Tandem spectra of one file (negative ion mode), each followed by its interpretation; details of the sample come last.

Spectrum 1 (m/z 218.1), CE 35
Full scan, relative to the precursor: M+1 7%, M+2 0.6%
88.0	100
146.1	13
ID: Best ion formula, uncertain: C9H16NO5-. A better scan would help confirm this. tR 15.1 min.

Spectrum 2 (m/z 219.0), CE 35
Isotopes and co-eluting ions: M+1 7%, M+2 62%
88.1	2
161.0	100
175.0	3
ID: Best ion formula, uncertain: C8H5Cl2O3-. A better scan would help confirm this. tR 15.2 min.

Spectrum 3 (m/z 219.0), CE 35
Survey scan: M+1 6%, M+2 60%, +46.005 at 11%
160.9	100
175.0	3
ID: Best ion formula, uncertain: C8H5Cl2O3-. tR 15.3 min.

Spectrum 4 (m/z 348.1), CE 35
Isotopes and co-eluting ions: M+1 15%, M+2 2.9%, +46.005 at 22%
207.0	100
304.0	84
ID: Likely Ampicillin, CC1(C)SC2C(NC(=O)C(N)c3ccccc3)C(=O)N2C1C(=O)O or a close isomer (C16H19N3O4S, [M-H]-). A better scan would help confirm this. tR 15.3 min.
Structure candidates for C16H19N3O4S [M-H]-, most likely first: Ampicillin, CC1(C)SC2C(NC(=O)C(N)c3ccccc3)C(=O)N2C1C(=O)O, p=16% | not listed, p=84%

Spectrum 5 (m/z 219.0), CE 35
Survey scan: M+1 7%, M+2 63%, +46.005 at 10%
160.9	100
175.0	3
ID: The ion is C8H5Cl2O3-. A better scan would help confirm this. tR 15.3 min.

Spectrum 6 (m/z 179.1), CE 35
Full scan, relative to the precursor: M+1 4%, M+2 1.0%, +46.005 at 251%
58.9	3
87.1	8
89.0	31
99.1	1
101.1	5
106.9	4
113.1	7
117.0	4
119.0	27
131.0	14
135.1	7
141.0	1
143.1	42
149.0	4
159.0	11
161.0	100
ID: Best ion formula, uncertain: C6H11O6-. A better scan would help confirm this. tR 15.3 min.

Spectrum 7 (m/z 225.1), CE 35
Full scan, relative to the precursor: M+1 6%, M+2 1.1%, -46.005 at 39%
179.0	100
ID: Best ion formula, uncertain: C7H13O8-. Another ion of the same compound would help confirm this. tR 15.3 min.

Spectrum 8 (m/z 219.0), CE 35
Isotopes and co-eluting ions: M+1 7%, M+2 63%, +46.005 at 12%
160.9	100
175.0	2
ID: Best ion formula, uncertain: C8H5Cl2O3-. tR 15.3 min.

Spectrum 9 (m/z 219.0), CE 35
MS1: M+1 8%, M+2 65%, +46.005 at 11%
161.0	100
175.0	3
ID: The ion is C8H5Cl2O3-. tR 15.4 min.

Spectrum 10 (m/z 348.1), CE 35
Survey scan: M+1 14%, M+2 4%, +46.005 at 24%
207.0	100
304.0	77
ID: Likely Ampicillin, CC1(C)SC2C(NC(=O)C(N)c3ccccc3)C(=O)N2C1C(=O)O or a close isomer (C16H19N3O4S, [M-H]-). A better scan would help confirm this. tR 15.4 min.
Structure candidates for C16H19N3O4S [M-H]-, most likely first: Ampicillin, CC1(C)SC2C(NC(=O)C(N)c3ccccc3)C(=O)N2C1C(=O)O, p=16% | not listed, p=84%

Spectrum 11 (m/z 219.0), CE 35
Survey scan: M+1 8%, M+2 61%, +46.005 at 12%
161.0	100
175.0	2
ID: Best ion formula, uncertain: C8H5Cl2O3-. A better scan would help confirm this. tR 15.4 min.

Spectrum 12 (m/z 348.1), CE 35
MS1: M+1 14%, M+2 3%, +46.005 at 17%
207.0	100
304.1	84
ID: Likely Ampicillin, CC1(C)SC2C(NC(=O)C(N)c3ccccc3)C(=O)N2C1C(=O)O or a close isomer (C16H19N3O4S, [M-H]-). A better scan would help confirm this. tR 15.4 min.
Structure candidates for C16H19N3O4S [M-H]-, most likely first: Ampicillin, CC1(C)SC2C(NC(=O)C(N)c3ccccc3)C(=O)N2C1C(=O)O, p=16% | not listed, p=84%

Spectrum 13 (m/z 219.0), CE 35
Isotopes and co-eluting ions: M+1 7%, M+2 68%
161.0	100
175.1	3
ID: The ion is C8H5Cl2O3-. A better scan would help confirm this. tR 15.4 min.

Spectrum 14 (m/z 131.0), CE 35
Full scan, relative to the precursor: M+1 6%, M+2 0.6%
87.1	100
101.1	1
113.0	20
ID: Best ion formula, uncertain: C5H7O4-. A better scan would help confirm this. tR 15.5 min.

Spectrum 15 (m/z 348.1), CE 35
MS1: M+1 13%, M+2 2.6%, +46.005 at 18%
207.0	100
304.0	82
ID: Best ion formula, uncertain: C16H18N3O4S-. A better scan would help confirm this. tR 15.5 min.

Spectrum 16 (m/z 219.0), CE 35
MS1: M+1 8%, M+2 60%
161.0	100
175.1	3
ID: The ion is C8H5Cl2O3-. A better scan would help confirm this. tR 15.5 min.

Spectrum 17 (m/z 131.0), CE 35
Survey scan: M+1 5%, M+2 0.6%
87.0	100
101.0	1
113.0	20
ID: Best ion formula, uncertain: C5H7O4-. A better scan would help confirm this. tR 15.5 min.

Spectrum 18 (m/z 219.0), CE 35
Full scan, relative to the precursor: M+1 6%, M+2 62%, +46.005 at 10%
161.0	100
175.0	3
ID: Best ion formula, uncertain: C8H5Cl2O3-. tR 15.5 min.

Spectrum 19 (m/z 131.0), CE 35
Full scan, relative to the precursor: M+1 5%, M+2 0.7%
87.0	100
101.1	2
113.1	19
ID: Best ion formula, uncertain: C5H7O4-. tR 15.5 min.

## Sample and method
Listed for the study as a whole: Jatropha curcas, blank sample
MS platform: LTQ-Orbitrap XL (Thermo Fisher Scientific)
Run details: isolate: KDRI2022_SE15_JC0002; dev stage: stage 2; tissue: fruit
Title: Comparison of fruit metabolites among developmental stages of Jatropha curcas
